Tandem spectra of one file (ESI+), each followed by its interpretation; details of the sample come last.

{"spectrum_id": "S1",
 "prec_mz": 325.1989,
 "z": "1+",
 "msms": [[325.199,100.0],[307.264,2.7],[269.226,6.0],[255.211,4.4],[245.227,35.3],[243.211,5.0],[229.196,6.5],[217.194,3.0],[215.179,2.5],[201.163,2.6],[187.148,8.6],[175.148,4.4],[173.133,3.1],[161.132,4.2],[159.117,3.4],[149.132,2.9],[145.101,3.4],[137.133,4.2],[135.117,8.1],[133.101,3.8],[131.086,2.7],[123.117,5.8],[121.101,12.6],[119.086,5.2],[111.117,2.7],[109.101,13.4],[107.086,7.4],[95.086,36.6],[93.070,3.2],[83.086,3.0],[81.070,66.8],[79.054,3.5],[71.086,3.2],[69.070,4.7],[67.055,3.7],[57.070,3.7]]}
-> Low-mass fragments fit 135.117 C10H15+, 123.117 C9H15+, 121.101 C9H13+, 119.086 C9H11+, 109.101 C8H13+, 107.086 C8H11+, 95.086 C7H11+, 81.070 C6H9+. Candidate ion formulas, none certain: C22H29S+, score 0.28. RT = 6.3 min

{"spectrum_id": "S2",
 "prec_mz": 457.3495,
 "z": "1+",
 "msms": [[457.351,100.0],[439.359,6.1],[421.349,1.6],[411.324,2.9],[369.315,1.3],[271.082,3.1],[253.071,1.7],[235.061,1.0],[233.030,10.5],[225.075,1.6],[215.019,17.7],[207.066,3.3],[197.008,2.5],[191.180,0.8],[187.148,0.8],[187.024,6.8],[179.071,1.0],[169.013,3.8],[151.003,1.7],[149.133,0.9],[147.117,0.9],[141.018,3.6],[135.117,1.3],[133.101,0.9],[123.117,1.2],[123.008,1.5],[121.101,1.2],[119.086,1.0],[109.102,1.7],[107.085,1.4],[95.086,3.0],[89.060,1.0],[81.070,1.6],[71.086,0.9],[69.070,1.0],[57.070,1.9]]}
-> Composition C24H50NaO6+; not identified further. Another ion of the same compound would help confirm this. RT = 6.3 min

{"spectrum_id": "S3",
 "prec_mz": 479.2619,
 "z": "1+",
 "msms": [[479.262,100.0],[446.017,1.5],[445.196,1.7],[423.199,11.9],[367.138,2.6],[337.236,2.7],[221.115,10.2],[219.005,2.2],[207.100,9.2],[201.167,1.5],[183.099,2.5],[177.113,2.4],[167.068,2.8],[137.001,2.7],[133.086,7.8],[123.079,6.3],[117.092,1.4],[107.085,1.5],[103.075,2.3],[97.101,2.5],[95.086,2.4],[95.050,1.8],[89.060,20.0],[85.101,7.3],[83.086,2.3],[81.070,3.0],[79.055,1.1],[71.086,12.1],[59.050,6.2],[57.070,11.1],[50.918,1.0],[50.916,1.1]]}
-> Neutral losses: C4H8 to 423.199. Low-mass fragments fit 133.086 C6H13O3+, 97.101 C7H13+, 89.060 C4H9O2+, 85.101 C6H13+, 81.070 C6H9+, 71.086 C5H11+, 59.050 C3H7O+, 57.070 C4H9+. Commonly read as 133.086 (polyethylene glycol unit), 89.060 (polyethylene glycol unit), though other structures fit. Candidate ion formulas, none certain: C24H40NaO8+, score 0.31. RT = 6.3 min

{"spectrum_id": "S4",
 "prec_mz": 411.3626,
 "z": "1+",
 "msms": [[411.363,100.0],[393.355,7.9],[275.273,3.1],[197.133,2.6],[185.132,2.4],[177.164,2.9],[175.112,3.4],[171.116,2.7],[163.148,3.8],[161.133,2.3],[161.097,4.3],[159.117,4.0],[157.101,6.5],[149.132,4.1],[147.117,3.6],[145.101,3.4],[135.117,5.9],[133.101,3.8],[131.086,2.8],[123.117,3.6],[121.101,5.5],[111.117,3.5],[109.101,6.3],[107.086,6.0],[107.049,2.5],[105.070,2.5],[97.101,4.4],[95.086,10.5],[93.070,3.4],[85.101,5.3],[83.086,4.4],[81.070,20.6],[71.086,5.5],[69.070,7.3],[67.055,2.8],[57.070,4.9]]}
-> Ion C29H47O+, likely [M+H]+ of C29H46O; structure open. Likely class: Steroids and steroid derivatives. RT = 6.3 min.
Candidates, with the chance of each: Stigmasta-3,5-dien-7-one, CCC(CCC(C)C1CCC2C3C(=O)C=C4C=CCCC4(C)C3CCC12C)C(C)C as [M+H]+ (22%); CCC(CCC(C)C1CCC2C3C(=O)C=C4CC(O)CCC4(C)C3CCC12C)C(C)C as [M+H-H2O]+ (6%); Stigmasta-4,6-dien-3-one, CCC(CCC(C)C1CCC2C3C=CC4=CC(=O)CCC4(C)C3CCC12C)C(C)C as [M+H]+ (4%); something else (68%)

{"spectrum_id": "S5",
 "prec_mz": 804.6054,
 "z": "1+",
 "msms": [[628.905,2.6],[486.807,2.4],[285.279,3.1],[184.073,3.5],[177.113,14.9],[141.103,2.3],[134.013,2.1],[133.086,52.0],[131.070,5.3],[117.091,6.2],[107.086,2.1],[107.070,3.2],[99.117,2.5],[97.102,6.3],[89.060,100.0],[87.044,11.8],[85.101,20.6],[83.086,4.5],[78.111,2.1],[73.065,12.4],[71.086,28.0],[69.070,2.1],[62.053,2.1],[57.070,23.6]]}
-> [M+NH4]+ of C40H82O14; a weak lead is CCCCCCCCCCCCCCOCCOCCOCCOCCOCCOCCOCCOCCOCCOCCOCCOCCOCCO or something close to it. Likely class: Organooxygen compounds. RT = 6.3 min.
Candidates for C40H82O14 [M+NH4]+, with the chance of each: CCCCCCCCCCCCCCOCCOCCOCCOCCOCCOCCOCCOCCOCCOCCOCCOCCOCCO (52%); something else (48%)

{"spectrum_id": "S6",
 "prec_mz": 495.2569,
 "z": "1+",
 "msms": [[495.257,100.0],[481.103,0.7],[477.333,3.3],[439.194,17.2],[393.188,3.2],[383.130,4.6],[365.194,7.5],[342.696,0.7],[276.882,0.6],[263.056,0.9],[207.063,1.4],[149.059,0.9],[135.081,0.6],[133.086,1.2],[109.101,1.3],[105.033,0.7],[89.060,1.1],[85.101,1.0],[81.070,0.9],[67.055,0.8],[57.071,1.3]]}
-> Neutral losses: C4H8 to 439.194. Ion C24H40NaO9+, likely [M+Na]+ of C24H40O9; structure open. Another ion of the same compound would help confirm this. RT = 6.3 min

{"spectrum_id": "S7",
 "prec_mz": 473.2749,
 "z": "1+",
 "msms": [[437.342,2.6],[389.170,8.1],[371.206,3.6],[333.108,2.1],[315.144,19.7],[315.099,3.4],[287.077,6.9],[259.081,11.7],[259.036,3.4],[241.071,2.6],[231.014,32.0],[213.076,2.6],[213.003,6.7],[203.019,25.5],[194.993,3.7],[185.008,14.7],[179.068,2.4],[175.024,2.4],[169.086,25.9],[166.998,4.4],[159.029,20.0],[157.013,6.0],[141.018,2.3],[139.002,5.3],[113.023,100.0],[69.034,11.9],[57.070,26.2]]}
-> Ion C24H41O9+, likely [M+H]+ of C24H40O9; structure open. Likely class: Carboxylic acids and derivatives. RT = 6.3 min.
Candidates for C24H40O9 [M+H]+, with the chance of each: tetrabutyl oxolane-2,3,4,5-tetracarboxylate, CCCCOC(=O)C1OC(C(=O)OCCCC)C(C(=O)OCCCC)C1C(=O)OCCCC (15%); tetrakis(2-methylpropyl) oxolane-2,3,4,5-tetracarboxylate, CC(C)COC(=O)C1OC(C(=O)OCC(C)C)C(C(=O)OCC(C)C)C1C(=O)OCC(C)C (13%); something else (72%)

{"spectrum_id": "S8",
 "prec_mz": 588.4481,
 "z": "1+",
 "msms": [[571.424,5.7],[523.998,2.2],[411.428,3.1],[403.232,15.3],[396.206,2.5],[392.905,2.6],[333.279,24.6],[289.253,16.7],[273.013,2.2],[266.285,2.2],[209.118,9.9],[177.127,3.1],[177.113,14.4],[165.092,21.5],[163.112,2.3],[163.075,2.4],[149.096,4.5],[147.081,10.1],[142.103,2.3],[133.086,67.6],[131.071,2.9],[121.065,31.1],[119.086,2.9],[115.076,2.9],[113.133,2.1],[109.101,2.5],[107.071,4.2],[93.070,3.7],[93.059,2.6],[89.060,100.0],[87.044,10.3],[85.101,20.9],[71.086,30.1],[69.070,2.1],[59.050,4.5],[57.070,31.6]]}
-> [M+NH4]+ of C32H58O8; a weak lead is CCCCCCCCCCCCc1ccc(OCCOCCOCCOCCOCCOCCOCCO)cc1 or something close to it. RT = 6.4 min.
Candidates for C32H58O8 [M+NH4]+, with the chance of each: CCCCCCCCCCCCc1ccc(OCCOCCOCCOCCOCCOCCOCCO)cc1 (9%); CCCCCCCCCCC(C)c1ccc(OCCOCCOCCOCCOCCOCCOCCO)cc1 (in silico) (3%); something else (88%)

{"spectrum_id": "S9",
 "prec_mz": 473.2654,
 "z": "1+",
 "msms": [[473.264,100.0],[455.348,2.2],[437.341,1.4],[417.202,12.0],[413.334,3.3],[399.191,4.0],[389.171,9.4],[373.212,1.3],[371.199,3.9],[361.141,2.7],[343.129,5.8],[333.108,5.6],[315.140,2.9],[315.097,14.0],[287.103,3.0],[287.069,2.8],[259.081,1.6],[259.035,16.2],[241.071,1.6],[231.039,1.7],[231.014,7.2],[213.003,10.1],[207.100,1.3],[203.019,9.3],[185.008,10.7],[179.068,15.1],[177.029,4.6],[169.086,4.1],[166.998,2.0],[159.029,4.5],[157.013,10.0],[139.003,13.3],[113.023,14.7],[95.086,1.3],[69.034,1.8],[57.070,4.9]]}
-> Neutral losses: C4H8 to 417.202. Ion C22H43NaO7P+, likely [M+Na]+ of C22H43O7P; structure open. RT = 6.4 min

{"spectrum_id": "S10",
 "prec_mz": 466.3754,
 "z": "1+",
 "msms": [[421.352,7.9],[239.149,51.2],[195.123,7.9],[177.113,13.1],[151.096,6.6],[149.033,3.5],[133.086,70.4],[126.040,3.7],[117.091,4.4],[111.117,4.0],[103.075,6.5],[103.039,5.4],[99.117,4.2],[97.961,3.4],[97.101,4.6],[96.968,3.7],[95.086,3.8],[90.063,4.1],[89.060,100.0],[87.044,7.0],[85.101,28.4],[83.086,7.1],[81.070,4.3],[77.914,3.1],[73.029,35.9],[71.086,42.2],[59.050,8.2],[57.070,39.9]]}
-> Ion C24H52NO7+, likely [M+NH4]+ of C24H48O7; structure open. A better scan would help confirm this. RT = 6.4 min.
Candidates for C24H48O7 [M+NH4]+, with the chance of each: CCCCCCCCCCCCCC(=O)OCCOCCOCCOCCOCCO (5%); CCCCCCCCCCCCCOCCOCCOCCOCCOCCOC=O (in silico) (5%); CCCCCCCCCCCCOCCOCCOCCOCCOCCOC(C)=O (3%); something else (87%)

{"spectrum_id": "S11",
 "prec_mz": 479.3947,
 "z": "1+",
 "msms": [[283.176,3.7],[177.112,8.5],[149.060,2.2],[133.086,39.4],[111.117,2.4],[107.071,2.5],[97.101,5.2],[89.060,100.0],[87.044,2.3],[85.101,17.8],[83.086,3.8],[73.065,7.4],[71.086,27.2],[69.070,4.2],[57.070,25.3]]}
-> [M+H]+ of C26H54O7; a weak lead is 3,6,9,12,15,18-Hexaoxadotriacontan-1-ol, CCCCCCCCCCCCCCOCCOCCOCCOCCOCCOCCO or something close to it. Likely class: Organooxygen compounds. RT = 6.4 min.
Candidates for C26H54O7 [M+H]+, with the chance of each: 3,6,9,12,15,18-Hexaoxadotriacontan-1-ol, CCCCCCCCCCCCCCOCCOCCOCCOCCOCCOCCO (67%); something else (33%)

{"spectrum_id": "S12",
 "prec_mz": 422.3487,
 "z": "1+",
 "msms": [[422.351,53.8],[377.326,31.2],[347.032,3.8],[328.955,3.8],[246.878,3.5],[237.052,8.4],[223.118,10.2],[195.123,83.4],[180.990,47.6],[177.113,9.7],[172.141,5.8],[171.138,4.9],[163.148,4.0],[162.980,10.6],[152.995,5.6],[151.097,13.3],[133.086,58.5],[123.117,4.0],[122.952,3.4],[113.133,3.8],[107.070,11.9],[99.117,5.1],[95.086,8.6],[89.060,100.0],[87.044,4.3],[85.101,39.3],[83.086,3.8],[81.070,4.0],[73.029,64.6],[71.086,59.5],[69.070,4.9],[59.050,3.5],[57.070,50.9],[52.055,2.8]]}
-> Neutral losses: CH3NO to 377.326. Low-mass fragments fit 151.097 C6H15O4+, 133.086 C6H13O3+, 107.070 C4H11O3+, 89.060 C4H9O2+, 85.101 C6H13+, 73.029 C3H5O2+, 71.086 C5H11+, 57.070 C4H9+. Commonly read as 133.086 (polyethylene glycol unit), 89.060 (polyethylene glycol unit), though other structures fit. Candidate ion formulas, none certain: C22H48NO6+, score 0.51. RT = 6.4 min

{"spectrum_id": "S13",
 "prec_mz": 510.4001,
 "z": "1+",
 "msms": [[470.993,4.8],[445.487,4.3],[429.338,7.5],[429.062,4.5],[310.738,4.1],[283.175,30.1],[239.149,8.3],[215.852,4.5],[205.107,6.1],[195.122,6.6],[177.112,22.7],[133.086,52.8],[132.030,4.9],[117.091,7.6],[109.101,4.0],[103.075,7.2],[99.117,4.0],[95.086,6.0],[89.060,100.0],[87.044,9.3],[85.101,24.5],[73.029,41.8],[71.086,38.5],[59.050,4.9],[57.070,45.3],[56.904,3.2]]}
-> Ion C26H56NO8+, likely [M+NH4]+ of C26H52O8; structure open. RT = 6.5 min.
Candidates for C26H52O8 [M+NH4]+, with the chance of each: CCCCCCCCCCCCCC(=O)OCCOCCOCCOCCOCCOCCO (30%); something else (70%)

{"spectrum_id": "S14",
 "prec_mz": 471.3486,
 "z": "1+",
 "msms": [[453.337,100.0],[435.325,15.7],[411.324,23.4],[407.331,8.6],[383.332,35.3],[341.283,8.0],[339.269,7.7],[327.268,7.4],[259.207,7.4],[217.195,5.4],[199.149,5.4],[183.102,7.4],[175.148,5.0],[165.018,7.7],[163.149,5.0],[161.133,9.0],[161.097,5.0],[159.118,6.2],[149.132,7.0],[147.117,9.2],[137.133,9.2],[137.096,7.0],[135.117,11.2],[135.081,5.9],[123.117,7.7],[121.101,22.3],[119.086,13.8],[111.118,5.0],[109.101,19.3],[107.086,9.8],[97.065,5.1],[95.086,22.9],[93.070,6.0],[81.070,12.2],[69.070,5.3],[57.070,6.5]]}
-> Low-mass fragments fit 137.133 C10H17+, 135.117 C10H15+, 121.101 C9H13+, 119.086 C9H11+, 109.101 C8H13+, 107.086 C8H11+, 95.086 C7H11+, 81.070 C6H9+. Candidate ion formulas, none certain: C30H47O4+, score 0.85. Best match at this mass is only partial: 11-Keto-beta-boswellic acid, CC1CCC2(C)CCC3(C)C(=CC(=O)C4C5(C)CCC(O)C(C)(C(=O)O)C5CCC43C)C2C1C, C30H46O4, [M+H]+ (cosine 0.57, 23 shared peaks). RT = 6.5 min

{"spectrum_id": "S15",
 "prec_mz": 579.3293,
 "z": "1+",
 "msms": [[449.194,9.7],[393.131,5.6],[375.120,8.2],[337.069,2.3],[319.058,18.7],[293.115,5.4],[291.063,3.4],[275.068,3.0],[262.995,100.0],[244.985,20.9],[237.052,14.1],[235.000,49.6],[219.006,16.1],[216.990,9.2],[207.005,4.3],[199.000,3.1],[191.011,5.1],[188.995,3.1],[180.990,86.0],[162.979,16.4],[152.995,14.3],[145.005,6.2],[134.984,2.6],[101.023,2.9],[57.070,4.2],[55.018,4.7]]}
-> Best ion formula, uncertain: C28H52O10P+. RT = 6.5 min

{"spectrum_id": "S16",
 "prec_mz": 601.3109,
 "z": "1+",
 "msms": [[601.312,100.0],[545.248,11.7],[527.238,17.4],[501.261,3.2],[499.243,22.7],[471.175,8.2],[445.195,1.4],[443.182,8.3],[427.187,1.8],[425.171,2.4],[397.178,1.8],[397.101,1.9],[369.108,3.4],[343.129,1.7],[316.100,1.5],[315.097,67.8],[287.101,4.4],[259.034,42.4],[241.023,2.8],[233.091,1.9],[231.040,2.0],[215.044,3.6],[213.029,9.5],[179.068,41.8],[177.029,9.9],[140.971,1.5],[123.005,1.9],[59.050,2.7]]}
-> Neutral losses: C4H8 to 545.248. Ion C28H51NaO10P+, likely [M+Na]+ of C28H51O10P; structure open. RT = 6.5 min

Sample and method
Source: Homo sapiens
Mass spectrometer: Q Exactive
Sample: clinical group: Staphylococcus aureus device infection; treatment: bacteriophage therapy with antibiotics; material: saliva swab; method: C18 reverse phase, positive ESI, Q Exactive; extract: methanol-water (4:1); time: day 1
Study: Bacteriophage
